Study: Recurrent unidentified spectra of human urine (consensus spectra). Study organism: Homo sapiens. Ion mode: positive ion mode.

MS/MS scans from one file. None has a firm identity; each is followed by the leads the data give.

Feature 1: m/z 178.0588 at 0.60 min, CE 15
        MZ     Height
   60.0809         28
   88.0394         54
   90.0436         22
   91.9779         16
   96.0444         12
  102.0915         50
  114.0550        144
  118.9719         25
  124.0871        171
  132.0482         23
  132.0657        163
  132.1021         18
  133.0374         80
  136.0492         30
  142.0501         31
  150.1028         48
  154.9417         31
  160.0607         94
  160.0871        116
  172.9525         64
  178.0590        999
The ion is C6H9N3NaO2+. A better scan would help confirm this.

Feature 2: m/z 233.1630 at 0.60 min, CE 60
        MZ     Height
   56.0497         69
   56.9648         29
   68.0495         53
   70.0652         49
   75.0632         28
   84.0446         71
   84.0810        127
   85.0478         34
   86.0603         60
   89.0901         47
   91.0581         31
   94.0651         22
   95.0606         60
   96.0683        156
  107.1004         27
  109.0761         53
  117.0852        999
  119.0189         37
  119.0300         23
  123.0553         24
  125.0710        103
The ion at 117.0852 would be the monomer if this is a proton-bound dimer. Fragments with one fitting formula: 125.0710 C6H9N2O+, 109.0761 C6H9N2+, 95.0606 C5H7N2+, 86.0603 C4H8NO+, 84.0810 C5H10N+, 84.0446 C4H6NO+, 68.0495 C4H6N+, 56.0497 C3H6N+.

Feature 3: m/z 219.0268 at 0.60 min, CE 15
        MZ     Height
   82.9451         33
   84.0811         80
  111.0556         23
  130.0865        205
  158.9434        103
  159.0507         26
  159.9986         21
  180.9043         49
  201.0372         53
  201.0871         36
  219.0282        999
Fragments with one fitting formula: 111.0556 C5H7N2O+.

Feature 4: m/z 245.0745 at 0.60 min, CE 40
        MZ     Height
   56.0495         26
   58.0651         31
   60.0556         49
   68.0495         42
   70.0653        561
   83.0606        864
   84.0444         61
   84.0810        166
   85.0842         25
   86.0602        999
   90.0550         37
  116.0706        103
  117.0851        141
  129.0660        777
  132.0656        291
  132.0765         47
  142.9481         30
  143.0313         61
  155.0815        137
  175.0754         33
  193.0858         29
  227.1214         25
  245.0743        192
Tentative formulas, best first: C7H14N2NaO6+ (score 0.20, explains 83%). Fragments with one fitting formula: 132.0656 C5H10NO3+, 129.0660 C5H9N2O2+, 116.0706 C5H10NO2+, 86.0602 C4H8NO+, 84.0444 C4H6NO+, 83.0606 C4H7N2+.

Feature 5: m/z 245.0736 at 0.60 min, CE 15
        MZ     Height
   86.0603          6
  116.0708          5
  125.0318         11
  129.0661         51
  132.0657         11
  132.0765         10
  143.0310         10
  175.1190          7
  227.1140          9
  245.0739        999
Fragments with one fitting formula: 132.0657 C5H10NO3+, 129.0661 C5H9N2O2+, 116.0708 C5H10NO2+, 86.0603 C4H8NO+.

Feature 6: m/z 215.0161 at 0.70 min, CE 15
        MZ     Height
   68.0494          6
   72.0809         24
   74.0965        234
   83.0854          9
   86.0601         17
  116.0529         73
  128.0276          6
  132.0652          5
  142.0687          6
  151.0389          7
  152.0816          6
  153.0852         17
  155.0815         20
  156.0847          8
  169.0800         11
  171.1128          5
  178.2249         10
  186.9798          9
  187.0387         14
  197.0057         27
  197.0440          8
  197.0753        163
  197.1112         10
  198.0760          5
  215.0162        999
Losses from the precursor: H2O to 197.0057.

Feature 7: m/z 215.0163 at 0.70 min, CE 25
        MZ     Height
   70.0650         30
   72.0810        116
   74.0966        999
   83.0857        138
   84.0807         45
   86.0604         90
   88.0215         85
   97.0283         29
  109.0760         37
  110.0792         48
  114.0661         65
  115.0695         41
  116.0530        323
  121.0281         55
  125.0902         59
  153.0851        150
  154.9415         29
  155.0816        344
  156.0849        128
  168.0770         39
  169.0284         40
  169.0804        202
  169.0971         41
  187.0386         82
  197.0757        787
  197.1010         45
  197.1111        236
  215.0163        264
Ion formula probably C6H8NaO7+. The call may need more than this one scan. Much of the strong signal is not assigned to this ion.

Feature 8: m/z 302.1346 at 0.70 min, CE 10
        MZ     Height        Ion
  102.0551         10
  114.0663         24 C4H8N3O+ (loss of C8H12O5)
  122.0271         77
  132.0656         73 C5H10NO3+ (loss of C7H10N2O3)
  133.0495         14
  143.0816        122 C6H11N2O2+ (loss of C6H9NO4)
  152.0220         11
  163.0424         26
  170.0673         59
  171.0764        428 C7H11N2O3+ (loss of C5H9NO3)
  173.0558         20 C6H9N2O4+ (loss of C6H11NO2)
  187.0714         10
  189.0869         18 C7H13N2O4+ (loss of C5H7NO2)
  227.0922         16
  238.0819         12
  245.1132         26 C10H17N2O5+ (loss of C2H3NO)
  254.0693         22
  256.0928         28 C10H14N3O5+ (loss of C2H6O)
  284.0631         10
  284.0867         36
  285.1080          9
  302.1347        999 precursor
[M+H]+ of C12H19N3O6; a weak lead is NCC(=O)N1CC(O)CC1C(=O)N1CC(O)CC1C(=O)O or something close to it. Class: Carboxylic acids and derivatives.
Candidates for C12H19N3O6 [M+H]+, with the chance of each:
- NCC(=O)N1CC(O)CC1C(=O)N1CC(O)CC1C(=O)O 16%
- something else 84%

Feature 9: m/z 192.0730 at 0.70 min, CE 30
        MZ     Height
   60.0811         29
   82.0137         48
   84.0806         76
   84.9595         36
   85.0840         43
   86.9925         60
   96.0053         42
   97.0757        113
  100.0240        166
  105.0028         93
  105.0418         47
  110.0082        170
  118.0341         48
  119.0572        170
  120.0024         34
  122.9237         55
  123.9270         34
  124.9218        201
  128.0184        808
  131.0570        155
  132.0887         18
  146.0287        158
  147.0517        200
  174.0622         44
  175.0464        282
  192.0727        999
Losses from the precursor: NH3 to 175.0464, CH3NO to 147.0517. Fragments with one fitting formula: 97.0757 C5H9N2+, 84.0806 C5H10N+.

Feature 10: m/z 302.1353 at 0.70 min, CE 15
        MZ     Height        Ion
   84.0446         24
   86.0604         31
  102.0553         41 C4H8NO2+
  114.0666         47 C4H8N3O+ (loss of C8H12O5)
  122.0274        136
  126.0552         31
  127.0507         42 C5H7N2O2+ (loss of C7H13NO4)
  132.0659        116 C5H10NO3+ (loss of C7H10N2O3)
  133.0499         49 C5H9O4+ (loss of C7H11N3O2)
  143.0818        463 C6H11N2O2+ (loss of C6H9NO4)
  145.0611         24
  151.9838         21
  163.0427         54
  170.0677        129
  170.0926         20
  171.0768        859 C7H11N2O3+ (loss of C5H9NO3)
  173.0563         64 C6H9N2O4+ (loss of C6H11NO2)
  186.1129         27
  187.0717         30
  189.0873        132 C7H13N2O4+ (loss of C5H7NO2)
  189.1321         23
  227.0669         21
  227.0926         24
  238.0826         60 C10H12N3O4+ (loss of C2H8O2)
  245.1137         98 C10H17N2O5+ (loss of C2H3NO)
  256.0932         89 C10H14N3O5+ (loss of C2H6O)
  284.0876         52
  302.1357        999 precursor
[M+H]+ of C12H19N3O6; a weak lead is NCC(=O)N1CC(O)CC1C(=O)N1CC(O)CC1C(=O)O or something close to it.
Candidates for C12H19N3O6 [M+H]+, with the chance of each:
- NCC(=O)N1CC(O)CC1C(=O)N1CC(O)CC1C(=O)O 16%
- something else 84%

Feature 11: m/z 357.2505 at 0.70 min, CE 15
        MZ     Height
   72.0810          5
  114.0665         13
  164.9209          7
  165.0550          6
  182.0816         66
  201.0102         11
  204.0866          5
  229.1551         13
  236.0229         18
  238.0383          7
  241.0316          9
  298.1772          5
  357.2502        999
Tentative formulas, best first: C17H33N4O4+ (score 0.16, explains 55%). Fragments with one fitting formula: 114.0665 C4H8N3O+, 72.0810 C4H10N+.

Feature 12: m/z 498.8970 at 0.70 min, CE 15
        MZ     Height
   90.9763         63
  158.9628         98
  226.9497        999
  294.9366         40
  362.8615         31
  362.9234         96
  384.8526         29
Reads as inorganic or metal-containing ion.

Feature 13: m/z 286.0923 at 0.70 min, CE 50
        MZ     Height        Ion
  110.0602        999 C6H8NO+ (loss of C6H8O6)
The ion is C12H16NO7+.
Candidates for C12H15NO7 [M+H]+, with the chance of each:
- Nc1ccc(OC2OC(C(=O)O)C(O)C(O)C2O)cc1 10%
- Nc1ccccc1OC1OC(C(=O)O)C(O)C(O)C1O 10%
- something else 80%

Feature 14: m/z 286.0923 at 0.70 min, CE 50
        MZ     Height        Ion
  110.0603        999 C6H8NO+ (loss of C6H8O6)
The ion is C12H16NO7+.
Candidates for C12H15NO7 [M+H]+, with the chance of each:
- Nc1ccc(OC2OC(C(=O)O)C(O)C(O)C2O)cc1 10%
- Nc1ccccc1OC1OC(C(=O)O)C(O)C(O)C1O 10%
- something else 80%

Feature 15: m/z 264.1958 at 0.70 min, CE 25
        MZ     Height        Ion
   58.0649        999   C3H8N+
   59.0683         22
  111.0552         25
  219.0876         27
  264.1956         22 precursor
C16H26NO2+; most likely C16H25NO2 as [M+H]+. No structure assigned.
Candidates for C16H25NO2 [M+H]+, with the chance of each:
- Tramadol, COc1cccc(C2(O)CCCCC2CN(C)C)c1 13%
- something else 87%

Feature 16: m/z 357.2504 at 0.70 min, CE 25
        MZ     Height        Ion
   70.0654         18   C4H8N+
   72.0811         75  C4H10N+
   84.0811         25  C5H10N+
  114.0665         36 C4H8N3O+
  124.0761         18 C7H10NO+
  129.1026          9 C6H13N2O+
  136.0760         27 C8H10NO+
  141.0187         11  C6H5O4+
  142.0865         53 C7H12NO2+
  151.9836          9
  152.0708         19 C8H10NO2+
  153.9995         14
  165.0550         47 C9H9O3+ (loss of C8H24N4O)
  170.0814         23 C8H12NO3+ (loss of C9H21N3O)
  177.9995         30
  182.0815         68 C9H12NO3+ (loss of C8H21N3O)
  186.0402         11
  201.0099         10
  218.0121         12
  220.0276         13
  229.1551        100 C11H21N2O3+ (loss of C6H12N2O)
  236.0228        119
  238.0383         41
  241.0314         18
  242.1504         21 C11H20N3O3+ (loss of C6H13NO)
  270.1816          8 C13H24N3O3+ (loss of C4H9NO)
  298.1766         34 C14H24N3O4+ (loss of C3H9N)
  357.2502        999 precursor
Ion formula probably C17H33N4O4+. The call may need more than this one scan.

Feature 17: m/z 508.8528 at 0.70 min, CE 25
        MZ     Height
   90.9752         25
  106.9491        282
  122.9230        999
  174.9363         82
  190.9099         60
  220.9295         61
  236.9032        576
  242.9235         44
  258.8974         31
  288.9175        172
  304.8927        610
Reads as inorganic or metal-containing ion.

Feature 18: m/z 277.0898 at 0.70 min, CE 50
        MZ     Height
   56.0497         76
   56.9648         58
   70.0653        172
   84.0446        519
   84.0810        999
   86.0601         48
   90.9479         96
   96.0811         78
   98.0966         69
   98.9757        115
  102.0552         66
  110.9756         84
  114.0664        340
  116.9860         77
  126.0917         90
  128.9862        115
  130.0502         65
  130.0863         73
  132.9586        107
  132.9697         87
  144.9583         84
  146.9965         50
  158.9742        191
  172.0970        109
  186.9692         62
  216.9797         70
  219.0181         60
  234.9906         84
Fragments with one fitting formula: 172.0970 C8H14NO3+, 130.0863 C6H12NO2+, 130.0502 C5H8NO3+, 126.0917 C7H12NO+, 114.0664 C4H8N3O+, 102.0552 C4H8NO2+, 98.0966 C6H12N+, 96.0811 C6H10N+, 84.0810 C5H10N+, 84.0446 C4H6NO+, 70.0653 C4H8N+, 56.0497 C3H6N+.

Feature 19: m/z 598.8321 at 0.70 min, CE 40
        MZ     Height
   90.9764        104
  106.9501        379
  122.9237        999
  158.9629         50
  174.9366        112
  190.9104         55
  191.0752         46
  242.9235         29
Reads as inorganic or metal-containing ion.
